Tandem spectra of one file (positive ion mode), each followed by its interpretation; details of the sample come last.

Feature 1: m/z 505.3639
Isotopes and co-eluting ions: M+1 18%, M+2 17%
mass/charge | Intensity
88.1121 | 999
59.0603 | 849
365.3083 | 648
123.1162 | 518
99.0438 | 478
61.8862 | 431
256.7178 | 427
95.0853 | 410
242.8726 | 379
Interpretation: Ion formula probably C29H49N2O5+. This ion alone may not settle the call. Retention time: 219 s. Collision energy 30.
Peak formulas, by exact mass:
  123.1162 C9H15+
  99.0438 C5H7O2+
  95.0853 C7H11+
  88.1121 C5H14N+
  59.0603 C2H7N2+

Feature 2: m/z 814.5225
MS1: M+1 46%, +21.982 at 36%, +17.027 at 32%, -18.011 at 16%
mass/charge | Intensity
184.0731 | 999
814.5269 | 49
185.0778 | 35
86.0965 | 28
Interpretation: Ion formula probably C43H77NO11P+. Retention time: 219 s. Collision energy 30.
Peak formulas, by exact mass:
  814.5269 C43H77NO11P+ precursor
  184.0731 C5H15NO4P+

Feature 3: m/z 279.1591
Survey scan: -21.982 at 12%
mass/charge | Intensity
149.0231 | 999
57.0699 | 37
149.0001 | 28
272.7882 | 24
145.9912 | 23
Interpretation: Ion C16H23O4+, likely [M+H]+ of C16H22O4; structure open. Retention time: 219 s. Collision energy 30.
Peak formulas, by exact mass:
  149.0231 C8H5O3+
Ranked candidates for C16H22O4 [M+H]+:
  Dibutyl phthalate, CCCCOC(=O)c1ccccc1C(=O)OCCCC 30%
  Diisobutyl phthalate, CC(C)COC(=O)c1ccccc1C(=O)OCC(C)C 15%
  Octyl hydrogen phthalate, CCCCCCCCOC(=O)c1ccccc1C(=O)O 3%
  other 52%

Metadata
Source: Caenorhabditis elegans
Mass spectrometer: Thermo Orbitrap ID-X Tribrid
Study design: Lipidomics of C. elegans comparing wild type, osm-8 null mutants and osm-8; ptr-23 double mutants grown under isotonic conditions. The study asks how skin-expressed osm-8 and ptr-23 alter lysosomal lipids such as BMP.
Material: whole worms (day 1 adults)
Medium: NGM plates with OP50, 51 mM NaCl
Genotype: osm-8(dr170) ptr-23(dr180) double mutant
Time: day 1 adult
Method: positive mode lipidomics, C18
Study: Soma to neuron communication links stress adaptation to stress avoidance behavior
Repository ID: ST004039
